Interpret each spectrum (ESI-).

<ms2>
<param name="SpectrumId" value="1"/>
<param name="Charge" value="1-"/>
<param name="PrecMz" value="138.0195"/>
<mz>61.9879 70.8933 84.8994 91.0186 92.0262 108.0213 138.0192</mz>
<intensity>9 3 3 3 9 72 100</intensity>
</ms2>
The ion is C6H4NO3-. Observed at 22.5 min. CE 35.

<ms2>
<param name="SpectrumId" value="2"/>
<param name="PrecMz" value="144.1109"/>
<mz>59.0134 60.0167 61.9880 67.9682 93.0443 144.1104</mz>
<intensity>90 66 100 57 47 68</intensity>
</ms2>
Tentative composition C8H15O2-. What was isolated is the M+1 isotope of that ion. Observed at 22.5 min. CE 35.

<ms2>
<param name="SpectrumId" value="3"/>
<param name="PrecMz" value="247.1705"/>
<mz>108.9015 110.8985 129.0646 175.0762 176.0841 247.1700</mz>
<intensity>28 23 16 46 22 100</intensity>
<annotation>"" "" "" "C11H11O2-" "C11H12O2-•" "precursor"</annotation>
</ms2>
Likely formula C16H24O2 ([M-H]-, ion C16H23O2-). (p = 0.89). Observed at 22.5 min. CE 35.

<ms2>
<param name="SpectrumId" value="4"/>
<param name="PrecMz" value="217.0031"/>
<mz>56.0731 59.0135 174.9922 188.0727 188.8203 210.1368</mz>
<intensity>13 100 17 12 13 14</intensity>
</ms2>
Losses from the precursor: C2H2O to 174.9922. Tentative formulas, best first: C4H11O6P2-, score 0.15. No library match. Observed at 22.5 min. CE 35.

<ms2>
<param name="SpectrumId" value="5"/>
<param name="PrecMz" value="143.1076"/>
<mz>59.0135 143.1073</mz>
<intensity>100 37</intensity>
<annotation>"C2H3O2-" "precursor"</annotation>
</ms2>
Likely formula C8H16O2 ([M-H]-, ion C8H15O2-). (p = 0.88). Observed at 22.5 min. CE 35.
Ranked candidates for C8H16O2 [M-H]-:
19% Hexyl acetate, CCCCCCOC(C)=O
81% other

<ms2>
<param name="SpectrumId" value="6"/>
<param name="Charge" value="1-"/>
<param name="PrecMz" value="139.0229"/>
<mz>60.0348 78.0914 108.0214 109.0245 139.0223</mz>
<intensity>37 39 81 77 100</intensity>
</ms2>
The ion is C6H4NO3-. What was isolated is the M+1 isotope of that ion. Observed at 22.5 min. CE 35.

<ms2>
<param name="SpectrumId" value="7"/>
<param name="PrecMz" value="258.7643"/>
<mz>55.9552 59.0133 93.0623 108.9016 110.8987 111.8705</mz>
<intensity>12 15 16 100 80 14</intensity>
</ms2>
Likely inorganic or metal-containing ion. (p = 0.80). Observed at 22.5 min. CE 35.

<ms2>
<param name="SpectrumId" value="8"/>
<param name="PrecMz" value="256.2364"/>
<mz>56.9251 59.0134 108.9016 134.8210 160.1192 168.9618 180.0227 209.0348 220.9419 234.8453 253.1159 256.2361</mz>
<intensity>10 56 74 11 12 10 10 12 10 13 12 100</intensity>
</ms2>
The ion is C16H31O2-. What was isolated is the M+1 isotope of that ion. Observed at 22.5 min. CE 35.

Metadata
Organism: Vibrio cholerae
MS platform: Thermo Fusion Orbitrap
This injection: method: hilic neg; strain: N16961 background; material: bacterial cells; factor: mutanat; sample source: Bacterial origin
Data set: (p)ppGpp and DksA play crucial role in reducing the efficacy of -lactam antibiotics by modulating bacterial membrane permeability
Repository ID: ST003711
